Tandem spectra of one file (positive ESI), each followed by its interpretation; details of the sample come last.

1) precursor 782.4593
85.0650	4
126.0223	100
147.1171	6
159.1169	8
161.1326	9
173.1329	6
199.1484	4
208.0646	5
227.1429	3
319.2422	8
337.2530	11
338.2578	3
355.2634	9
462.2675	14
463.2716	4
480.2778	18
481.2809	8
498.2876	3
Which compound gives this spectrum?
Fragments with one fitting formula: 173.1329 C13H17+, 161.1326 C12H17+, 159.1169 C12H15+, 147.1171 C11H15+. Observed at 199 s.

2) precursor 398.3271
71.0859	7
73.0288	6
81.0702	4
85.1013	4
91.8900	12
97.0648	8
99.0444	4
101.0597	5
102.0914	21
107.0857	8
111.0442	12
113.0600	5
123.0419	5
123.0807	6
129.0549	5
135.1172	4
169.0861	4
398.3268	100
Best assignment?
Best ion formula, uncertain: C23H44NO4+. (p = 0.59). Observed at 251 s.
Peak formulas, by exact mass: 71.0859 = C5H11+; 73.0288 = C3H5O2+; 81.0702 = C6H9+; 85.1013 = C6H13+; 97.0648 = C6H9O+; 99.0444 = C5H7O2+; 101.0597 = C5H9O2+; 102.0914 = C5H12NO+; 107.0857 = C8H11+; 111.0442 = C6H7O2+; 113.0600 = C6H9O2+; 123.0807 = C8H11O+; 129.0549 = C6H9O3+; 135.1172 = C10H15+; 169.0861 = C9H13O3+; 398.3268 = C23H44NO4+ (precursor)

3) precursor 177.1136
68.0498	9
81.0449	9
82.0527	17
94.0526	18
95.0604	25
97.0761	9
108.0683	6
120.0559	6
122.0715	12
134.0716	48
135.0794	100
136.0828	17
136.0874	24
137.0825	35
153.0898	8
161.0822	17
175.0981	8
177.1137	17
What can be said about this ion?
Likely formula C9H12N4 ([M+H]+, ion C9H13N4+). This scan alone may not settle the call. (p = 0.79). Observed at 487 s.
Peak formulas, by exact mass: 68.0498 = C4H6N+; 81.0449 = C4H5N2+ loss of C5H8N2; 94.0526 = C5H6N2+•; 95.0604 = C5H7N2+ loss of C4H6N2; 97.0761 = C5H9N2+ loss of C4H4N2; 120.0559 = C6H6N3+ loss of C3H7N; 122.0715 = C6H8N3+ loss of C3H5N; 134.0716 = C7H8N3+ loss of C2H5N; 135.0794 = C7H9N3+•; 136.0874 = C7H10N3+ loss of C2H3N; 137.0825 = C6H9N4+ loss of C3H4; 161.0822 = C8H9N4+ loss of CH4; 177.1137 = C9H13N4+ (precursor)

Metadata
Sample origin: Mus musculus
MS platform: Q Exactive
Study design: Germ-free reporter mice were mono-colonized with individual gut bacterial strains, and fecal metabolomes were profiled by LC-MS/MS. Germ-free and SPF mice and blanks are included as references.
This injection: treatment: mono-colonized with Paraprevotella clara; material: feces
Title: Mono-Colonized GF Reporter Mice
